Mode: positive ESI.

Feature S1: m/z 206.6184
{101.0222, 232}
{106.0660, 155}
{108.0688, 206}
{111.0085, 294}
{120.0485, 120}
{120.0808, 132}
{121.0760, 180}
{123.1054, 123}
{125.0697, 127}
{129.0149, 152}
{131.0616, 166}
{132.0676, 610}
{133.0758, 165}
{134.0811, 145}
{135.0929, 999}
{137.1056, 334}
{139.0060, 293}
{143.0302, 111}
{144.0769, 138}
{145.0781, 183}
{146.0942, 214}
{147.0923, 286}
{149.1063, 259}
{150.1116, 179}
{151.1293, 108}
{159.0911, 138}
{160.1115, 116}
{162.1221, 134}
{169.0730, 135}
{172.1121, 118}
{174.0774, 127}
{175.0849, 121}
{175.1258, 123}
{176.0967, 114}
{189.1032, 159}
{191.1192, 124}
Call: No formula scored well. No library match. RT = 84 s

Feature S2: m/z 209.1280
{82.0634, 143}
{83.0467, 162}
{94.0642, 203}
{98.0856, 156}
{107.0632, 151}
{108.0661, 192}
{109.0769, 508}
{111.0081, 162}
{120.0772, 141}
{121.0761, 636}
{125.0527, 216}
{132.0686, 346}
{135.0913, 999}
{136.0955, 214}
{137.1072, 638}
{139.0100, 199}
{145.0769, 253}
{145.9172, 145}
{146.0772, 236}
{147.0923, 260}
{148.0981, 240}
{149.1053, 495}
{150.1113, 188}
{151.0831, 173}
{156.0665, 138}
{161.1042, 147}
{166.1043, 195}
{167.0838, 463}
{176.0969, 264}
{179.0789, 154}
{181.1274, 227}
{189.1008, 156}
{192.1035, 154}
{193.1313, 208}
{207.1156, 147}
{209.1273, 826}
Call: Ion formula C11H17N2O2+; adduct and structure open. Much of the strong signal is not assigned to this ion. RT = 85 s

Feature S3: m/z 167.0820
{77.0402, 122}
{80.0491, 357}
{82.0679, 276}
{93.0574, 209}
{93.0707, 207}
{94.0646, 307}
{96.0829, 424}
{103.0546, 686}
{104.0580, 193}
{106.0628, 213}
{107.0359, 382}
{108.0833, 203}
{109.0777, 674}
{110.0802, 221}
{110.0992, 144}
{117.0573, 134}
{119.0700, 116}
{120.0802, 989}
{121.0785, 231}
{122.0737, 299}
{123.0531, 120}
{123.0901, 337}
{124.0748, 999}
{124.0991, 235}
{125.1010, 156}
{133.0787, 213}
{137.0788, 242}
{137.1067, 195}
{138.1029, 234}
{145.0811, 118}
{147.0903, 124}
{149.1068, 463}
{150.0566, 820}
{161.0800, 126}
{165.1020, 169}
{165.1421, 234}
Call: Ion C8H11N2O2+, likely [M+H]+ of C8H10N2O2; structure open. RT = 87 s

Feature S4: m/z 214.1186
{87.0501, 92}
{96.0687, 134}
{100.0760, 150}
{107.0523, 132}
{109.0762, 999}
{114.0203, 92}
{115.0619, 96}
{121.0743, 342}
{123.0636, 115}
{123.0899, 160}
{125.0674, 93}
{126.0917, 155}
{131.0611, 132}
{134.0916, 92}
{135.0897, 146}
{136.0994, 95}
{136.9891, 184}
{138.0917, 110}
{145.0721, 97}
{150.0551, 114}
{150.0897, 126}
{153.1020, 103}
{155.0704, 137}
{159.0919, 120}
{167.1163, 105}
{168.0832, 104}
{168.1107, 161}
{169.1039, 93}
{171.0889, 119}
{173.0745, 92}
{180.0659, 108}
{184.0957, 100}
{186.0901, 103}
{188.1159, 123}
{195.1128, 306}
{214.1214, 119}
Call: Ion formula probably C9H16N3O3+. (p = 0.62). RT = 87 s.
Peak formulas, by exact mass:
- 155.0704 = C8H11O3+ (loss of CH5N3)
- 153.1020 = C8H13N2O+ (loss of CH3NO2)
- 150.0551 = C8H8NO2+ (loss of CH8N2O)
- 138.0917 = C8H12NO+ (loss of CH4N2O2)
- 134.0916 = C4H12N3O2+ (loss of C5H4O)
- 131.0611 = C8H7N2+ (loss of CH9NO3)
- 126.0917 = C7H12NO+ (loss of C2H4N2O2)
- 109.0762 = C6H9N2+ (loss of C3H7NO3)
- 100.0760 = C5H10NO+ (loss of C4H6N2O2)

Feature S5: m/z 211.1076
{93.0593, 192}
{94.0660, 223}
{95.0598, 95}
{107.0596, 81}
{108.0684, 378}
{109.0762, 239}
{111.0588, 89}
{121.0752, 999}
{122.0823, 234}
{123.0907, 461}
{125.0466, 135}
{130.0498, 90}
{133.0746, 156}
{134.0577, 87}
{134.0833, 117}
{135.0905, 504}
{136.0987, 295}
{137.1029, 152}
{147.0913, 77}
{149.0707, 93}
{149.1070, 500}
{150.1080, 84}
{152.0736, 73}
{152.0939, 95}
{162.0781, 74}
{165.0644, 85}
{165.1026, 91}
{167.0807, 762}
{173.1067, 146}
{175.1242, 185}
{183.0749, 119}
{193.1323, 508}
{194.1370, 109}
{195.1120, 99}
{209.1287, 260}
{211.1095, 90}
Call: Ion C10H15N2O3+, likely [M+H]+ of C10H14N2O3; structure open. (p = 0.81). RT = 88 s.
Peak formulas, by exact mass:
- 211.1095 = precursor
- 183.0749 = C8H11N2O3+ (loss of C2H4)
- 167.0807 = C8H11N2O2+ (loss of C2H4O)
- 165.1026 = C9H13N2O+ (loss of CH2O2)
- 149.1070 = C9H13N2+ (loss of CH2O3)
- 149.0707 = C8H9N2O+ (loss of C2H6O2)
- 136.0987 = C8H12N2+•
- 134.0833 = C8H10N2+•
- 130.0498 = C5H8NO3+ (loss of C5H7N)
- 125.0466 = C6H7NO2+•
- 123.0907 = C7H11N2+ (loss of C3H4O3)
- 122.0823 = C4H12NO3+ (loss of C6H3N)
- 121.0752 = C7H9N2+ (loss of C3H6O3)
- 109.0762 = C6H9N2+ (loss of C4H6O3)
- 108.0684 = C6H8N2+•
- 107.0596 = C6H7N2+ (loss of C4H8O3)
- 95.0598 = C5H7N2+ (loss of C5H8O3)
- 94.0660 = C6H8N+ (loss of C4H7NO3)

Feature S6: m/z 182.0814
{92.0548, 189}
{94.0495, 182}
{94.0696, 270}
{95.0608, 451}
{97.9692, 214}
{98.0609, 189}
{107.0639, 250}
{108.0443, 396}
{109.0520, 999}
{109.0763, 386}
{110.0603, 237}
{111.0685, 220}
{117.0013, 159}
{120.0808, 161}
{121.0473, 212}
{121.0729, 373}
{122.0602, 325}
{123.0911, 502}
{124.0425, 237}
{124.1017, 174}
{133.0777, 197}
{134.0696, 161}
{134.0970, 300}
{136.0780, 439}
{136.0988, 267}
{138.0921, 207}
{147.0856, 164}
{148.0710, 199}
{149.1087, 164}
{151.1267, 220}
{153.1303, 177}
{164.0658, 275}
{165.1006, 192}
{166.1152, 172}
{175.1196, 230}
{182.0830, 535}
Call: Precursor loses CO2 to 138.0921, C2H4O2 to 122.0602. By mass alone: 138.0921 C8H12NO+, 134.0970 C9H12N+, 120.0808 C8H10N+, 109.0763 C6H9N2+, 98.0609 C5H8NO+. No formula scored well. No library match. RT = 92 s

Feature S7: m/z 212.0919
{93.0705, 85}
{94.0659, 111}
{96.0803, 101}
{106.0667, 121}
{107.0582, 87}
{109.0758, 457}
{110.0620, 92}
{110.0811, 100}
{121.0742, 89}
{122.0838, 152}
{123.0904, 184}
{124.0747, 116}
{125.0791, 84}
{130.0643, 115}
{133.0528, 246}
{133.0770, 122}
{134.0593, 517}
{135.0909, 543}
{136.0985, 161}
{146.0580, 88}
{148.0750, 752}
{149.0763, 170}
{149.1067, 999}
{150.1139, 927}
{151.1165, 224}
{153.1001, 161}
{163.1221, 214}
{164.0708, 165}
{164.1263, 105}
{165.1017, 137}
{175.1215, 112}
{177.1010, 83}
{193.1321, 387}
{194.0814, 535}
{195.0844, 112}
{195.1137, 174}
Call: Ion C10H14NO4+, likely [M+H]+ of C10H13NO4; structure open. Much of the strong signal is not assigned to this ion. RT = 93 s

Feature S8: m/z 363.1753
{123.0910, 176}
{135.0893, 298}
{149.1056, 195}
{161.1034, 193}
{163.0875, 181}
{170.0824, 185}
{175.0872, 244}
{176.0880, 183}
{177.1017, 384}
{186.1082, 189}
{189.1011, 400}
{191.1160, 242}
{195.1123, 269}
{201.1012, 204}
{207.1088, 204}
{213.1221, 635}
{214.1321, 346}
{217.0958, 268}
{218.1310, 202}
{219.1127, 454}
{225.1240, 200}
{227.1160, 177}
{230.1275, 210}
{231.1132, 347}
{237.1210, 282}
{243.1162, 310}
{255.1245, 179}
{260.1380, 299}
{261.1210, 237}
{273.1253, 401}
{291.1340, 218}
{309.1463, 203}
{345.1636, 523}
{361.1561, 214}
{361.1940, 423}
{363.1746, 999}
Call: Precursor loses H2O to 345.1636. Ranked ion formulas (unconfirmed): C15H27N2O8+ (score 0.66, explains 86%). If right, neutral C15H26N2O8, [M+H]+. Under C15H27N2O8+: assigned ions: 345.1636 C15H25N2O7+, 309.1463 C15H21N2O5+, 291.1340 C15H19N2O4+, 273.1253 C15H17N2O3+, 255.1245 C13H19O5+, 231.1132 C13H15N2O2+, 227.1160 C14H15N2O+, 225.1240 C11H17N2O3+, 219.1127 C12H15N2O2+, 217.0958 C12H13N2O2+, 213.1221 C10H17N2O3+, 201.1012 C12H13N2O+, 195.1123 C10H15N2O2+, 189.1011 C11H13N2O+, 177.1017 C10H13N2O+, 175.0872 C10H11N2O+, 163.0875 C9H11N2O+, 123.0910 C7H11N2+. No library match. RT = 94 s

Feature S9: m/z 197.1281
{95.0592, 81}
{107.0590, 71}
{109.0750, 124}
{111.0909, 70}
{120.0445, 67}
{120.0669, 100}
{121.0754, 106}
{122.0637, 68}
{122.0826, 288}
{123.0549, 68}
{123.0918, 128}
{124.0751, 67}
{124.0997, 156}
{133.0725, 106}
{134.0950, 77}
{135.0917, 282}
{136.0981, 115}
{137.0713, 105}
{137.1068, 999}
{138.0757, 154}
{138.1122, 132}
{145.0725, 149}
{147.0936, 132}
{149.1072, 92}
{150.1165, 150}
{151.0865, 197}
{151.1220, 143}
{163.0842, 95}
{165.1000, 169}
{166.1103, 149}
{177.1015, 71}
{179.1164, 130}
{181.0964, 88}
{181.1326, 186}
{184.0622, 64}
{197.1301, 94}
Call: Ion C10H17N2O2+, likely [M+H]+ of C10H16N2O2; structure open. (p = 0.81). RT = 94 s.
Peak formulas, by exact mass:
- 197.1301 = precursor
- 181.0964 = C9H13N2O2+ (loss of CH4)
- 179.1164 = C10H15N2O+ (loss of H2O)
- 166.1103 = C9H14N2O+•
- 151.1220 = C9H15N2+ (loss of CH2O2)
- 151.0865 = C8H11N2O+ (loss of C2H6O)
- 149.1072 = C9H13N2+ (loss of CH4O2)
- 137.1068 = C8H13N2+ (loss of C2H4O2)
- 137.0713 = C7H9N2O+ (loss of C3H8O)
- 124.0751 = C7H10NO+ (loss of C3H7NO)
- 123.0918 = C7H11N2+ (loss of C3H6O2)
- 123.0549 = C6H7N2O+ (loss of C4H10O)
- 122.0826 = C7H10N2+•
- 121.0754 = C7H9N2+ (loss of C3H8O2)
- 120.0445 = C7H6NO+ (loss of C3H11NO)
- 111.0909 = C6H11N2+ (loss of C4H6O2)
- 109.0750 = C6H9N2+ (loss of C4H8O2)
- 95.0592 = C5H7N2+ (loss of C5H10O2)

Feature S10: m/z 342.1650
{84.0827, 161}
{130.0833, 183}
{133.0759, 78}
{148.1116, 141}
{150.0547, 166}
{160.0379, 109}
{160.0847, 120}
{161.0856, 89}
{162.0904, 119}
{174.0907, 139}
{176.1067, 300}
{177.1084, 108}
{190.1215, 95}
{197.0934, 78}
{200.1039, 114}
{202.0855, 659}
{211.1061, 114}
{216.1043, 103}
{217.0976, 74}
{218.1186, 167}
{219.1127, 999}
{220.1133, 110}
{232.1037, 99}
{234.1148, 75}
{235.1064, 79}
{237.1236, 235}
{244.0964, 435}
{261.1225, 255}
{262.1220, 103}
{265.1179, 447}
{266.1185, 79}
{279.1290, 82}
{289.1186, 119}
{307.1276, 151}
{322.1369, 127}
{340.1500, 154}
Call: Precursor loses H2O + NH3 to 307.1276. By mass alone: 148.1116 C10H14N+. Ranked ion formulas (unconfirmed): C15H24N3O6+ (score 0.21, explains 88%). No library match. RT = 95 s

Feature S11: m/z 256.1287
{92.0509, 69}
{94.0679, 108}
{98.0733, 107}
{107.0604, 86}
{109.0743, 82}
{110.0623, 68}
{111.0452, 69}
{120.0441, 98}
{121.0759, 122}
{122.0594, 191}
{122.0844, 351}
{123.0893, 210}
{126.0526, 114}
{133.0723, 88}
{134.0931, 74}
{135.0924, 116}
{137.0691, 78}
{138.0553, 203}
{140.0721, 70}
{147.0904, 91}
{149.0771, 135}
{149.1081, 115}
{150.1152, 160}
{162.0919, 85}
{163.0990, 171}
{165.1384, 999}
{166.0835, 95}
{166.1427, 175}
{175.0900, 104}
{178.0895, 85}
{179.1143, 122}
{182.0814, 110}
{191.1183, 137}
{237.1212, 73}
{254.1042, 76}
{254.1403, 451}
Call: Ion formula probably C11H18N3O4+. A better scan would help confirm this. (p = 0.73). RT = 95 s.
Peak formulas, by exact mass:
- 182.0814 = C9H12NO3+ (loss of C2H6N2O)
- 165.1384 = C10H17N2+ (loss of CHNO4)
- 163.0990 = C10H13NO+•
- 162.0919 = C10H12NO+ (loss of CH6N2O3)
- 150.1152 = C9H14N2+•
- 149.1081 = C9H13N2+ (loss of C2H5NO4)
- 138.0553 = C7H8NO2+ (loss of C4H10N2O2)
- 134.0931 = C4H12N3O2+ (loss of C7H6O2)
- 122.0844 = C7H10N2+•
- 122.0594 = C7H8NO+ (loss of C4H10N2O3)
- 121.0759 = C7H9N2+ (loss of C4H9NO4)
- 120.0441 = C7H6NO+ (loss of C4H12N2O3)
- 107.0604 = C6H7N2+ (loss of C5H11NO4)

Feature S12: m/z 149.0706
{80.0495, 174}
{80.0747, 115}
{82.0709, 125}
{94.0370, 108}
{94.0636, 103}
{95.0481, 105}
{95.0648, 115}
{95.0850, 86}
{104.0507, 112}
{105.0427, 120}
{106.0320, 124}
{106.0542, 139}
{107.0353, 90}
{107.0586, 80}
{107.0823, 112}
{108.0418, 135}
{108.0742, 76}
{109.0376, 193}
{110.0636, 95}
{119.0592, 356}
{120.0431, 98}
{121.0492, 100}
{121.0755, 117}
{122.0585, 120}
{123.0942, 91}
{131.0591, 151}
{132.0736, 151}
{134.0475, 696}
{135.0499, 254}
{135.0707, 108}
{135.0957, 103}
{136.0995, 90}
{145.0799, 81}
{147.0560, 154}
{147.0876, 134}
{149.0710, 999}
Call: Ion C8H9N2O+, likely [M+H]+ of C8H8N2O; structure open. RT = 96 s

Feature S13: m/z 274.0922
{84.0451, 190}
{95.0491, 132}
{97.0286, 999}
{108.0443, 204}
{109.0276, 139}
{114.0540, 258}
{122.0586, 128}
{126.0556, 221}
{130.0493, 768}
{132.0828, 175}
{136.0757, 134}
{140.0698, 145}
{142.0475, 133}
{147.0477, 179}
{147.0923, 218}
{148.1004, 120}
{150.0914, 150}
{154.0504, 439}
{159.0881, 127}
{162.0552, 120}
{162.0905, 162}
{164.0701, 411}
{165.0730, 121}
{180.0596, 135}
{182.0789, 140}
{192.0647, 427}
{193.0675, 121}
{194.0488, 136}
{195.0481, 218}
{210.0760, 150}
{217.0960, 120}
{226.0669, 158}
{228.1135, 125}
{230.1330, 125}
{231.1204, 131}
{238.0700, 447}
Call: Ion formula probably C11H16NO7+. (p = 0.85). RT = 97 s.
Peak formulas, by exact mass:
- 238.0700 = C11H12NO5+ (loss of 2 H2O)
- 210.0760 = C10H12NO4+ (loss of CH2O2 + H2O)
- 192.0647 = C10H10NO3+ (loss of CH6O4)
- 164.0701 = C9H10NO2+ (loss of C2H6O5)
- 162.0905 = C10H12NO+ (loss of CH4O6)
- 162.0552 = C9H8NO2+ (loss of C2H8O5)
- 154.0504 = C7H8NO3+ (loss of C4H8O4)
- 150.0914 = C9H12NO+ (loss of C2H4O6)
- 140.0698 = C7H10NO2+ (loss of C4H6O5)
- 136.0757 = C8H10NO+ (loss of C3H6O6)
- 130.0493 = C5H8NO3+ (loss of C6H8O4)
- 126.0556 = C6H8NO2+ (loss of C5H8O5)
- 114.0540 = C5H8NO2+ (loss of C6H8O5)
- 109.0276 = C6H5O2+ (loss of C5H11NO5)
- 108.0443 = C6H6NO+ (loss of C5H10O6)
- 97.0286 = C5H5O2+ (loss of C6H11NO5)
- 95.0491 = C6H7O+ (loss of C5H9NO6)
- 84.0451 = C4H6NO+ (loss of C7H10O6)

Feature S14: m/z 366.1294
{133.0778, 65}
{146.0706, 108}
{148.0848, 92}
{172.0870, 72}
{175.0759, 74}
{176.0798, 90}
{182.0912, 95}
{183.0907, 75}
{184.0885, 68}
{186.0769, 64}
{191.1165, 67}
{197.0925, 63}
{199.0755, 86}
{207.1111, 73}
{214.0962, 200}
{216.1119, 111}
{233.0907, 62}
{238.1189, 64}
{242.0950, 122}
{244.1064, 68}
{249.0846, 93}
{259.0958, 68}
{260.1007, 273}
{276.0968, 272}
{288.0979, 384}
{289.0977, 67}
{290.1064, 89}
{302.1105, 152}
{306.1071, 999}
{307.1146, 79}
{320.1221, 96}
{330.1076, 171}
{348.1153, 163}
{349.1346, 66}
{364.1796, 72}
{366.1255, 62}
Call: Ion C16H20N3O7+, likely [M+H]+ of C16H19N3O7; structure open. (p = 0.84). RT = 98 s.
Peak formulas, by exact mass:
- 366.1255 = precursor
- 330.1076 = C16H16N3O5+ (loss of 2 H2O)
- 320.1221 = C15H18N3O5+ (loss of CH2O2)
- 306.1071 = C14H16N3O5+ (loss of C2H4O2)
- 302.1105 = C12H18N2O7+•
- 288.0979 = C14H14N3O4+ (loss of C2H6O3)
- 276.0968 = C13H14N3O4+ (loss of C3H6O3)
- 260.1007 = C10H16N2O6+•
- 259.0958 = C15H15O4+ (loss of CH5N3O3)
- 244.1064 = C13H14N3O2+ (loss of C3H6O5)
- 242.0950 = C15H14O3+•
- 238.1189 = C11H16N3O3+ (loss of C5H4O4)
- 233.0907 = C12H13N2O3+ (loss of C4H7NO4)
- 216.1119 = C12H14N3O+ (loss of C4H6O6)
- 214.0962 = C12H12N3O+ (loss of C4H8O6)
- 207.1111 = C11H15N2O2+ (loss of C5H5NO5)
- 199.0755 = C13H11O2+ (loss of C3H9N3O5)
- 197.0925 = C9H13N2O3+ (loss of C7H7NO4)
- 191.1165 = C11H15N2O+ (loss of C5H5NO6)
- 186.0769 = C8H12NO4+ (loss of C8H8N2O3)
- 183.0907 = C12H11N2+ (loss of C4H9NO7)
- 182.0912 = C8H12N3O2+ (loss of C8H8O5)
- 175.0759 = C11H11O2+ (loss of C5H9N3O5)
- 172.0870 = C10H10N3+ (loss of C6H10O7)
- 146.0706 = C8H8N3+

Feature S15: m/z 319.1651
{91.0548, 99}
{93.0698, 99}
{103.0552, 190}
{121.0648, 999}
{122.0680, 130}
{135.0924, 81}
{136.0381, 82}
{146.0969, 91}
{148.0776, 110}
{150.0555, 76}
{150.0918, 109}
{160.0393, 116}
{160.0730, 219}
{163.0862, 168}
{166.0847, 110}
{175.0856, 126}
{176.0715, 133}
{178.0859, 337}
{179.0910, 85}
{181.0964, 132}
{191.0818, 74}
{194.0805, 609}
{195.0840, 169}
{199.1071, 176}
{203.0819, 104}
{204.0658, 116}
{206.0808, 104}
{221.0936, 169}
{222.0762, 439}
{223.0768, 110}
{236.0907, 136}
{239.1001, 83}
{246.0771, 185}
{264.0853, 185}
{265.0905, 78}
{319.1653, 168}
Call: Ion C17H23N2O4+, likely [M+H]+ of C17H22N2O4; structure open. (p = 0.75). RT = 100 s.
Peak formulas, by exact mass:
- 319.1653 = precursor
- 246.0771 = C13H12NO4+ (loss of C4H11N)
- 236.0907 = C12H14NO4+ (loss of C5H9N)
- 222.0762 = C11H12NO4+ (loss of C6H11N)
- 221.0936 = C11H13N2O3+ (loss of C6H10O)
- 206.0808 = C11H12NO3+ (loss of C6H11NO)
- 204.0658 = C11H10NO3+ (loss of C6H13NO)
- 203.0819 = C11H11N2O2+ (loss of C6H12O2)
- 199.1071 = C9H15N2O3+ (loss of C8H8O)
- 194.0805 = C10H12NO3+ (loss of C7H11NO)
- 191.0818 = C10H11N2O2+ (loss of C7H12O2)
- 181.0964 = C9H13N2O2+ (loss of C8H10O2)
- 178.0859 = C10H12NO2+ (loss of C7H11NO2)
- 176.0715 = C10H10NO2+ (loss of C7H13NO2)
- 175.0856 = C10H11N2O+ (loss of C7H12O3)
- 163.0862 = C9H11N2O+ (loss of C8H12O3)
- 160.0393 = C9H6NO2+ (loss of C8H17NO2)
- 150.0918 = C9H12NO+ (loss of C8H11NO3)
- 150.0555 = C8H8NO2+ (loss of C9H15NO2)
- 146.0969 = C10H12N+ (loss of C7H11NO4)
- 136.0381 = C7H6NO2+ (loss of C10H17NO2)
- 121.0648 = C8H9O+ (loss of C9H14N2O3)
- 103.0552 = C8H7+
- 93.0698 = C7H9+
- 91.0548 = C7H7+

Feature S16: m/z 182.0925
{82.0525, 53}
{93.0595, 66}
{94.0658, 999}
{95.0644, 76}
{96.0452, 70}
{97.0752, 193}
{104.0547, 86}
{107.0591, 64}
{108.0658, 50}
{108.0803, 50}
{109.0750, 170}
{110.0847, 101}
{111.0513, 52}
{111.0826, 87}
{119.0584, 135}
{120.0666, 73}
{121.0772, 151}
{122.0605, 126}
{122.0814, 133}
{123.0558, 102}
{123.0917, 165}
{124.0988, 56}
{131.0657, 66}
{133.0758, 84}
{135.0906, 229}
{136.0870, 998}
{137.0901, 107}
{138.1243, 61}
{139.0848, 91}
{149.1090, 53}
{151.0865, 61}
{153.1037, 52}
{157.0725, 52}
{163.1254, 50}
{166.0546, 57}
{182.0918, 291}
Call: Ion C8H12N3O2+, likely [M+H]+ of C8H11N3O2; structure open. (p = 0.82). RT = 100 s.
Peak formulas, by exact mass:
- 182.0918 = precursor
- 136.0870 = C7H10N3+ (loss of CH2O2)
- 123.0917 = C7H11N2+ (loss of CHNO2)
- 123.0558 = C6H7N2O+ (loss of C2H5NO)
- 122.0605 = C7H8NO+ (loss of CH4N2O)
- 109.0750 = C6H9N2+ (loss of C2H3NO2)
- 108.0803 = C7H10N+ (loss of CH2N2O2)
- 107.0591 = C6H7N2+ (loss of C2H5NO2)
- 97.0752 = C5H9N2+ (loss of C3H3NO2)
- 96.0452 = C5H6NO+ (loss of C3H6N2O)
- 94.0658 = C6H8N+ (loss of C2H4N2O2)

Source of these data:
Organism or sample type: Solanum tuberosum
Acquired on: maXis Impact
Method: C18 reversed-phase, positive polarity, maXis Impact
Treatment: Chips
Material: potato tuber
Strain: Russet Burbank
Flesh color: White
Dataset: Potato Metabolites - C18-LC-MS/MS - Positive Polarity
Tags: Potato metabolites
